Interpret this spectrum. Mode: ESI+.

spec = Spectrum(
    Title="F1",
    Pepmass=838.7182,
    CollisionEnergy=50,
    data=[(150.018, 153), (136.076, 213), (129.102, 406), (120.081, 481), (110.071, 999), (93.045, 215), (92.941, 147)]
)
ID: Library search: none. No confident formula. Low-mass fragments fit 136.076 C8H10NO+, 129.102 C6H13N2O+, 120.081 C8H10N+, 110.071 C5H8N3+, 93.045 C5H5N2+. Possible markers: 136.076 (tyrosine immonium), 120.081 (phenylalanine immonium), 110.071 (histidine immonium). The spectrum may be mixed. tR 961 s.

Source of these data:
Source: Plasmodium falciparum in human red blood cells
MS platform: Thermo Orbitrap Exploris 240
Strain: PfD7-GFP
Material: red blood cells
Treatment: vehicle (DMSO)
Time: 8 h
Health: infected
Sample: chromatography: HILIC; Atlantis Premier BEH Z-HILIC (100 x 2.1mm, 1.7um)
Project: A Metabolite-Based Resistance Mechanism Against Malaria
